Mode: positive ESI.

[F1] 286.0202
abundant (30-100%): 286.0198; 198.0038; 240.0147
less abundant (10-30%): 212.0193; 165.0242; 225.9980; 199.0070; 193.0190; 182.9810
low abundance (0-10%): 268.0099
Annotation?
Ion C11H12NO4S2+, likely [M+H]+ of C11H11NO4S2; structure open. Estimated probability 0.81. tR 5.0 min.
Peak formulas, by exact mass: 286.0198 C11H12NO4S2+ (precursor) | 268.0099 C11H10NO3S2+ | 240.0147 C10H10NO2S2+ | 212.0193 C9H10NOS2+ | 198.0038 C8H8NOS2+ | 193.0190 C9H7NO2S+• | 182.9810 C7H5NOS2+• | 165.0242 C8H7NOS+•

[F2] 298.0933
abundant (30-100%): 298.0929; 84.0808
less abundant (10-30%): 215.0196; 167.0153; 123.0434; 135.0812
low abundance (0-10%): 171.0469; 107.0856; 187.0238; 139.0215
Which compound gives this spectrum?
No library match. Ranked ion formulas (unconfirmed): C14H20NO2S2+ (score 0.38, explains 63%). Fragments with one fitting formula: 107.0856 C8H11+, 84.0808 C5H10N+. Possible markers: 84.0808 (lysine or pipecolate immonium). tR 5.0 min.

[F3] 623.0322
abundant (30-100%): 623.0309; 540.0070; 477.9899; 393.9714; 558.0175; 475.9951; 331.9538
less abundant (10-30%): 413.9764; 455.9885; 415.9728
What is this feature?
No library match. No confident formula. tR 5.1 min.

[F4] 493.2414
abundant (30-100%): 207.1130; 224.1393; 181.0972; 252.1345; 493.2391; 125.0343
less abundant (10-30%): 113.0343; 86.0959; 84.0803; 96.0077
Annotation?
Tentative composition C22H33N6O7+. Estimated probability 0.54. tR 5.2 min.
Peak formulas, by exact mass: 493.2391 C22H33N6O7+ (precursor) | 252.1345 C12H18N3O3+ | 224.1393 C11H18N3O2+ | 207.1130 C11H15N2O2+ | 181.0972 C9H13N2O2+ | 125.0343 C5H5N2O2+ | 113.0343 C4H5N2O2+ | 96.0077 C4H2NO2+ | 86.0959 C5H12N+ | 84.0803 C5H10N+

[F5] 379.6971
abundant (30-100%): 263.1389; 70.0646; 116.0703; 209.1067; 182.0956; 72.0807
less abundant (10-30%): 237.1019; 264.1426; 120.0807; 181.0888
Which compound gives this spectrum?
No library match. No confident formula. Fragments with one fitting formula: 120.0807 C8H10N+, 116.0703 C5H10NO2+, 72.0807 C4H10N+. Possible markers: 120.0807 (phenylalanine immonium). tR 5.3 min.

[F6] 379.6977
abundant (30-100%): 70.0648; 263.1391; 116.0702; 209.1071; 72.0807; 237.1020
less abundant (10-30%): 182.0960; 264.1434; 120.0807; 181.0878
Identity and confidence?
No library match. No confident formula. Fragments with one fitting formula: 120.0807 C8H10N+, 116.0702 C5H10NO2+, 72.0807 C4H10N+, 70.0648 C4H8N+. Possible markers: 120.0807 (phenylalanine immonium), 70.0648 (proline immonium). tR 5.3 min.

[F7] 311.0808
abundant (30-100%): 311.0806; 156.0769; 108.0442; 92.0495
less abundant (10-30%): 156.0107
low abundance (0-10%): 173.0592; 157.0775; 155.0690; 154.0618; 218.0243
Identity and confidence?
Likely Sulfadimethoxine, COc1cc(NS(=O)(=O)c2ccc(N)cc2)nc(OC)n1 (C12H14N4O4S, [M+H]+). Likely class: Benzene and substituted derivatives. Estimated probability 0.78. tR 5.8 min.
Peak formulas, by exact mass: 311.0806 C12H15N4O4S+ (precursor) | 156.0769 C6H10N3O2+ | 156.0107 C6H6NO2S+ | 154.0618 C6H8N3O2+ | 108.0442 C6H6NO+ | 92.0495 C6H6N+
Structure candidates for C12H14N4O4S [M+H]+, most likely first: Sulfadimethoxine, COc1cc(NS(=O)(=O)c2ccc(N)cc2)nc(OC)n1: 78% | sulphamoprine, COc1cc(OC)nc(NS(=O)(=O)c2ccc(N)cc2)n1: 9% | Sulfadoxine, COc1ncnc(NS(=O)(=O)c2ccc(N)cc2)c1OC: 5% | not listed: 8%

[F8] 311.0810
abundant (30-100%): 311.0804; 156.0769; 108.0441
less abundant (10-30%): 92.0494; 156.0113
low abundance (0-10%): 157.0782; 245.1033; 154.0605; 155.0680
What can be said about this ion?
Likely Sulfadimethoxine, COc1cc(NS(=O)(=O)c2ccc(N)cc2)nc(OC)n1 (C12H14N4O4S, [M+H]+). Likely class: Benzene and substituted derivatives. Estimated probability 0.78. tR 5.8 min.
Peak formulas, by exact mass: 311.0804 C12H15N4O4S+ (precursor) | 245.1033 C12H13N4O2+ | 156.0769 C6H10N3O2+ | 156.0113 C6H6NO2S+ | 154.0605 C6H8N3O2+ | 108.0441 C6H6NO+ | 92.0494 C6H6N+
Structure candidates for C12H14N4O4S [M+H]+, most likely first: Sulfadimethoxine, COc1cc(NS(=O)(=O)c2ccc(N)cc2)nc(OC)n1: 78% | sulphamoprine, COc1cc(OC)nc(NS(=O)(=O)c2ccc(N)cc2)n1: 9% | Sulfadoxine, COc1ncnc(NS(=O)(=O)c2ccc(N)cc2)c1OC: 5% | not listed: 8%

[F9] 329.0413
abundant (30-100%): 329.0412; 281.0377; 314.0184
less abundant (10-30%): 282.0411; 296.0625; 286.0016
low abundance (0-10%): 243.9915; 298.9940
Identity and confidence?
Tentative composition C16H13N2O2S2+. Estimated probability 0.53. tR 6.1 min.
Peak formulas, by exact mass: 329.0412 C16H13N2O2S2+ (precursor) | 314.0184 C15H10N2O2S2+• | 281.0377 C15H9N2O2S+

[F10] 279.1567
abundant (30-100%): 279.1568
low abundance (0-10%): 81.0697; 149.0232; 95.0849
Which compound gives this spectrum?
Tentative composition C14H24NaO4+. This scan alone may not settle the call. Estimated probability 0.88. tR 7.3 min.
Peak formulas, by exact mass: 279.1568 C14H24NaO4+ (precursor) | 95.0849 C7H11+ | 81.0697 C6H9+

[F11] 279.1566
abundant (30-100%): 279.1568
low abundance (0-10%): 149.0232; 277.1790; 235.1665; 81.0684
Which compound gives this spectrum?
Tentative composition C14H24NaO4+. tR 7.5 min.

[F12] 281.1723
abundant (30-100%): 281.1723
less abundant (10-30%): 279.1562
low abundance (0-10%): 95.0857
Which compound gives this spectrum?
Ion C14H26NaO4+, likely [M+Na]+ of C14H26O4; structure open. tR 7.9 min.

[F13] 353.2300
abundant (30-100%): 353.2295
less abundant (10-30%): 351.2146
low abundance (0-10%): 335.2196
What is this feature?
Tentative composition C18H34NaO5+. This scan alone may not settle the call. tR 8.5 min.

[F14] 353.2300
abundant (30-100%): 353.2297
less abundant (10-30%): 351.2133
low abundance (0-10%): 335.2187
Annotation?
Tentative composition C18H34NaO5+. This scan alone may not settle the call. tR 8.6 min.

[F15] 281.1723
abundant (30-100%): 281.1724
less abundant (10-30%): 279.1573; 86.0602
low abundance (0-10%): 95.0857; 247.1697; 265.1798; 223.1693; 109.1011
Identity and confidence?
Composition C14H26NaO4+; not identified further. This scan alone may not settle the call. tR 8.7 min.

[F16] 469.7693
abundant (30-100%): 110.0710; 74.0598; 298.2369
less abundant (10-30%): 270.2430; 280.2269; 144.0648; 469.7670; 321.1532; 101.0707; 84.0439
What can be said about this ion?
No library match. No confident formula. Fragments with one fitting formula: 110.0710 C5H8N3+, 101.0707 C4H9N2O+, 84.0439 C4H6NO+, 74.0598 C3H8NO+. Possible markers: 110.0710 (histidine immonium). tR 8.9 min.

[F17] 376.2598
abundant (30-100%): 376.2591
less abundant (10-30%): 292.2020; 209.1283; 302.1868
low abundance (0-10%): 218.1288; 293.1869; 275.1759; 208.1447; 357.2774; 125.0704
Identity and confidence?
Likely CC(C)(C)C(=O)Nc1cc(NC(=O)C(C)(C)C)cc(NC(=O)C(C)(C)C)c1 (C21H33N3O3, [M+H]+). Likely class: Benzene and substituted derivatives. Estimated probability 0.70. tR 9.5 min.
Peak formulas, by exact mass: 376.2591 C21H34N3O3+ (precursor) | 302.1868 C17H24N3O2+ | 293.1869 C16H25N2O3+ | 292.2020 C16H26N3O2+ | 275.1759 C16H23N2O2+ | 218.1288 C12H16N3O+ | 209.1283 C11H17N2O2+ | 208.1447 C11H18N3O+ | 125.0704 C6H9N2O+
Structure candidates for C21H33N3O3 [M+H]+, most likely first: CC(C)(C)C(=O)Nc1cc(NC(=O)C(C)(C)C)cc(NC(=O)C(C)(C)C)c1: 70% | not listed: 30%

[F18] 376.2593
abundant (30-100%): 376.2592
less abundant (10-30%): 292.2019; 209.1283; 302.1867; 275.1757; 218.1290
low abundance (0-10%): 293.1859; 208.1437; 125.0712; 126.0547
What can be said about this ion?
Likely CC(C)(C)C(=O)Nc1cc(NC(=O)C(C)(C)C)cc(NC(=O)C(C)(C)C)c1 (C21H33N3O3, [M+H]+). Likely class: Benzene and substituted derivatives. Estimated probability 0.71. tR 9.5 min.
Peak formulas, by exact mass: 376.2592 C21H34N3O3+ (precursor) | 302.1867 C17H24N3O2+ | 293.1859 C16H25N2O3+ | 292.2019 C16H26N3O2+ | 275.1757 C16H23N2O2+ | 218.1290 C12H16N3O+ | 209.1283 C11H17N2O2+ | 208.1437 C11H18N3O+ | 126.0547 C6H8NO2+ | 125.0712 C6H9N2O+
Structure candidates for C21H33N3O3 [M+H]+, most likely first: CC(C)(C)C(=O)Nc1cc(NC(=O)C(C)(C)C)cc(NC(=O)C(C)(C)C)c1: 71% | not listed: 29%

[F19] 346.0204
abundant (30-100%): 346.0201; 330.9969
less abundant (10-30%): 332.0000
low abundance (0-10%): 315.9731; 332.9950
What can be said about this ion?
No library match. Ranked ion formulas (unconfirmed): C16H12NO4S2+ (score 0.14, explains 69%). tR 9.7 min.

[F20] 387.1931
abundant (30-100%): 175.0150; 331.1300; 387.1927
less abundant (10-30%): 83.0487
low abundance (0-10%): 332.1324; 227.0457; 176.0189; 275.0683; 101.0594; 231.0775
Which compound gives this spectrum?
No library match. Ranked ion formulas (unconfirmed): C19H32O6P+ (score 0.59, explains 74%); C24H28NaO3+ (score 0.11, explains 74%). The first would be C19H31O6P as [M+H]+. Assuming C19H32O6P+: assigned ions: 331.1300 C15H24O6P+, 275.0683 C11H16O6P+, 231.0775 C10H16O4P+, 227.0457 C10H12O4P+, 175.0150 C6H8O4P+, 101.0594 C5H9O2+, 83.0487 C5H7O+. Losses from the precursor: C4H8 to 331.1300. tR 9.9 min.

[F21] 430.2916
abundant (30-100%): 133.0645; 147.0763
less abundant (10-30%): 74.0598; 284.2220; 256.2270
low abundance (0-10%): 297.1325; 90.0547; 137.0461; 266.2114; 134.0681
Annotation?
Ion C21H40N3O6+, likely [M+H]+ of C21H39N3O6; structure open. Likely class: Carboxylic acids and derivatives. This scan alone may not settle the call. Estimated probability 0.84. tR 9.9 min.
Peak formulas, by exact mass: 284.2220 C16H30NO3+ | 266.2114 C16H28NO2+ | 256.2270 C15H30NO2+ | 147.0763 C5H11N2O3+ | 133.0645 C9H9O+ | 90.0547 C3H8NO2+ | 74.0598 C3H8NO+
Structure candidates for C21H39N3O6 [M+H]+, most likely first: CCCCCCCCCCCC(=O)NC(C(=O)NCC(=O)NC(C)C(=O)O)C(C)O (in silico): 13% | not listed: 87%

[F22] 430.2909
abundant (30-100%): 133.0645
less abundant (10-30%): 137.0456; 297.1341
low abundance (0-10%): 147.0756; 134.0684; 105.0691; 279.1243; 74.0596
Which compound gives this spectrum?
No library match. Ranked ion formulas (unconfirmed): C21H40N3O6+ (score 0.10, explains 51%). Fragments with one fitting formula: 137.0456 C5H5N4O+. tR 10.0 min.

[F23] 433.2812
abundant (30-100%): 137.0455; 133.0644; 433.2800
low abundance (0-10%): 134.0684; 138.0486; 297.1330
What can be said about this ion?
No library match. Ranked ion formulas (unconfirmed): C23H37N4O4+ (score 0.34, explains 77%). Fragments with one fitting formula: 137.0455 C5H5N4O+, 133.0644 C9H9O+. tR 10.0 min.

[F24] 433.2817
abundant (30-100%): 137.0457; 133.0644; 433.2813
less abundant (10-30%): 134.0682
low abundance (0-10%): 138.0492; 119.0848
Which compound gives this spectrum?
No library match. No confident formula. Fragments with one fitting formula: 137.0457 C5H5N4O+, 133.0644 C9H9O+. tR 10.0 min.

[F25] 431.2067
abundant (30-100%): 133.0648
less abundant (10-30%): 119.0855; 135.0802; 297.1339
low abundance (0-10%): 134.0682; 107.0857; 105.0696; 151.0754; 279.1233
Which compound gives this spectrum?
Tentative composition C24H31O7+. Estimated probability 0.58. tR 10.1 min.
Peak formulas, by exact mass: 297.1339 C15H21O6+ | 279.1233 C15H19O5+ | 151.0754 C9H11O2+ | 135.0802 C9H11O+ | 133.0648 C9H9O+ | 119.0855 C9H11+ | 107.0857 C8H11+ | 105.0696 C8H9+

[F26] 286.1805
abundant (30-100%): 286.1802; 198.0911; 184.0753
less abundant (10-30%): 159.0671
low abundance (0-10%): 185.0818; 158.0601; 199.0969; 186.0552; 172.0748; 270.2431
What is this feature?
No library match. No confident formula. tR 10.3 min.

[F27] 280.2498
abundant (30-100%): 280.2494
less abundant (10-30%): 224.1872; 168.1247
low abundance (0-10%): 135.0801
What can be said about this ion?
Ion C15H30N5+, likely [M+H]+ of C15H29N5; structure open. This scan alone may not settle the call. Estimated probability 0.91. tR 10.3 min.
Peak formulas, by exact mass: 280.2494 C15H30N5+ (precursor) | 224.1872 C11H22N5+ | 168.1247 C7H14N5+ | 135.0801 C7H9N3+•

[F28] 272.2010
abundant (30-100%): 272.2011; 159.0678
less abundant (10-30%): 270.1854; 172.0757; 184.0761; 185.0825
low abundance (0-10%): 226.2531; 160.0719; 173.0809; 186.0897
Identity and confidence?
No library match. Ranked ion formulas (unconfirmed): C18H26NO+ (score 0.66, explains 44%). The first would be C18H25NO as [M+H]+. tR 10.5 min.

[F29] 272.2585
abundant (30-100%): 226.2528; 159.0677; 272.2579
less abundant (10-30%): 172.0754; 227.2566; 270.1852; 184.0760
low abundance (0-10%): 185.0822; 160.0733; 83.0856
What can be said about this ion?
Tentative composition C16H34NO2+. The call may need more than this one scan. tR 10.6 min.

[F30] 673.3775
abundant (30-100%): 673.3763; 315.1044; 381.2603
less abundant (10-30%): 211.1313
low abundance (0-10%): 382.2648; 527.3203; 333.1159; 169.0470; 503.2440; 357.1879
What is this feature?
[M+Na]+ of C32H58O13; a weak lead is Rha-Rha-C10-C10, CCCCCCCC(CC(=O)O)OC(=O)CC(CCCCCCC)OC1OC(C)C(O)C(O)C1OC1OC(C)C(O)C(O)C1O or something close to it. Likely class: Fatty Acyls. Estimated probability 0.66. tR 11.8 min.
Peak formulas, by exact mass: 673.3763 C32H58NaO13+ (precursor) | 381.2603 C20H38NaO5+ | 357.1879 C16H30NaO7+ | 333.1159 C12H22NaO9+ | 315.1044 C12H20NaO8+ | 211.1313 C10H20NaO3+ | 169.0470 C6H10NaO4+
Structure candidates for C32H58O13 [M+Na]+, most likely first: Rha-Rha-C10-C10, CCCCCCCC(CC(=O)O)OC(=O)CC(CCCCCCC)OC1OC(C)C(O)C(O)C1OC1OC(C)C(O)C(O)C1O: 66% | CCCCCCCC(CC(=O)O)OC(=O)CC(CCCCCCC)OC1OC(C)C(O)C(OC2OC(C)C(O)C(O)C2O)C1O: 6% | CCCCCCCC(CC(=O)O)OC(=O)CC(CCCCCCC)OC1(OC2OC(C)C(O)C(O)C2O)COC(C)C(O)C1O: 5% | CCCCCC(C)C(CC(=O)O)OC(=O)CC(OC1OC(C)C(O)C(O)C1OC1OC(C)C(O)C(O)C1O)C(C)CCCCC: 4% | not listed: 19%

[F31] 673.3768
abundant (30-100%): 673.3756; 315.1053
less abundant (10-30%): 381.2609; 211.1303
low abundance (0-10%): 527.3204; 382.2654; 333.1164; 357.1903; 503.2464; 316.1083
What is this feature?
[M+Na]+ of C32H58O13; a weak lead is Rha-Rha-C10-C10, CCCCCCCC(CC(=O)O)OC(=O)CC(CCCCCCC)OC1OC(C)C(O)C(O)C1OC1OC(C)C(O)C(O)C1O or something close to it. Likely class: Fatty Acyls. Estimated probability 0.67. tR 11.8 min.
Peak formulas, by exact mass: 673.3756 C32H58NaO13+ (precursor) | 503.2464 C22H40NaO11+ | 381.2609 C20H38NaO5+ | 357.1903 C18H29O7+ | 333.1164 C12H22NaO9+ | 315.1053 C12H20NaO8+ | 211.1303 C10H20NaO3+
Structure candidates for C32H58O13 [M+Na]+, most likely first: Rha-Rha-C10-C10, CCCCCCCC(CC(=O)O)OC(=O)CC(CCCCCCC)OC1OC(C)C(O)C(O)C1OC1OC(C)C(O)C(O)C1O: 67% | CCCCCCCC(CC(=O)O)OC(=O)CC(CCCCCCC)OC1OC(C)C(O)C(OC2OC(C)C(O)C(O)C2O)C1O: 6% | CCCCCCCC(CC(=O)O)OC(=O)CC(CCCCCCC)OC1(OC2OC(C)C(O)C(O)C2O)COC(C)C(O)C1O: 5% | CCCCCC(C)C(CC(=O)O)OC(=O)CC(OC1OC(C)C(O)C(O)C1OC1OC(C)C(O)C(O)C1O)C(C)CCCCC: 4% | not listed: 18%

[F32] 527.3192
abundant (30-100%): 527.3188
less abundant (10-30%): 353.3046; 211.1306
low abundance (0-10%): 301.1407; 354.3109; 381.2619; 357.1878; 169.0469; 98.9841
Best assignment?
[M+Na]+ of C26H48O9; a weak lead is Rha-C10-C10, CCCCCCCC(CC(=O)O)OC(=O)CC(CCCCCCC)OC1OC(C)C(O)C(O)C1O or something close to it. Likely class: Fatty Acyls. Estimated probability 0.68. tR 12.7 min.
Peak formulas, by exact mass: 527.3188 C26H48NaO9+ (precursor) | 381.2619 C20H38NaO5+ | 357.1878 C16H30NaO7+ | 353.3046 C22H41O3+ | 211.1306 C10H20NaO3+ | 169.0469 C6H10NaO4+
Structure candidates for C26H48O9 [M+Na]+, most likely first: Rha-C10-C10, CCCCCCCC(CC(=O)O)OC(=O)CC(CCCCCCC)OC1OC(C)C(O)C(O)C1O: 68% | CCCCCCCCC(OC(=O)CC(CCCCCCC)OC1OC(C)C(O)C(O)C1O)C(=O)O: 5% | CCCCCCCCCCCC(CC(=O)OC(CCC)CC(=O)O)OC1OC(C)C(O)C(O)C1O: 4% | not listed: 23%

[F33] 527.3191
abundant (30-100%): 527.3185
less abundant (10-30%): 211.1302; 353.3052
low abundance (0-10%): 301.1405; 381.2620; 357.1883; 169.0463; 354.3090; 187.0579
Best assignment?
[M+Na]+ of C26H48O9; a weak lead is Rha-C10-C10, CCCCCCCC(CC(=O)O)OC(=O)CC(CCCCCCC)OC1OC(C)C(O)C(O)C1O or something close to it. Estimated probability 0.68. tR 12.7 min.
Peak formulas, by exact mass: 527.3185 C26H48NaO9+ (precursor) | 381.2620 C20H38NaO5+ | 357.1883 C16H30NaO7+ | 353.3052 C22H41O3+ | 211.1302 C10H20NaO3+ | 187.0579 C6H12NaO5+ | 169.0463 C6H10NaO4+
Structure candidates for C26H48O9 [M+Na]+, most likely first: Rha-C10-C10, CCCCCCCC(CC(=O)O)OC(=O)CC(CCCCCCC)OC1OC(C)C(O)C(O)C1O: 68% | CCCCCCCCC(OC(=O)CC(CCCCCCC)OC1OC(C)C(O)C(O)C1O)C(=O)O: 5% | CCCCCCCCCCCC(CC(=O)OC(CCC)CC(=O)O)OC1OC(C)C(O)C(O)C1O: 4% | not listed: 23%

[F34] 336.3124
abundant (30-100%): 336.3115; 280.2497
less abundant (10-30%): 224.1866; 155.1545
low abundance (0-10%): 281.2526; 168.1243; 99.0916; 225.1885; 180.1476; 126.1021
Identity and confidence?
[M+H]+ of C19H37N5; best candidate, uncertain: 2-N,2-N,4-N,4-N-tetrabutyl-1,3,5-triazine-2,4-diamine, CCCCN(CCCC)c1ncnc(N(CCCC)CCCC)n1. Estimated probability 0.60. tR 13.4 min.
Peak formulas, by exact mass: 336.3115 C19H38N5+ (precursor) | 280.2497 C15H30N5+ | 224.1866 C11H22N5+ | 168.1243 C7H14N5+ | 155.1545 C9H19N2+ | 126.1021 C6H12N3+ | 99.0916 C5H11N2+
Structure candidates for C19H37N5 [M+H]+, most likely first: 2-N,2-N,4-N,4-N-tetrabutyl-1,3,5-triazine-2,4-diamine, CCCCN(CCCC)c1ncnc(N(CCCC)CCCC)n1: 60% | CC(C)CN(CC(C)C)c1ncnc(N(CC(C)C)CC(C)C)n1 (in silico): 3% | not listed: 37%

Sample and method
Sample origin: Burkholderia cenocepacia
Mass spectrometer: impact II
Preparation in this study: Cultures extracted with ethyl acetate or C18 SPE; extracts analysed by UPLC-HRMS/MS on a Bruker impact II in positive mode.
This injection: method: positive mode, impact II; medium: synthetic CF sputum medium (SCFM2); strain: K56-2; genotype: hmgA mutant (pyomelanin-producing)
Dataset: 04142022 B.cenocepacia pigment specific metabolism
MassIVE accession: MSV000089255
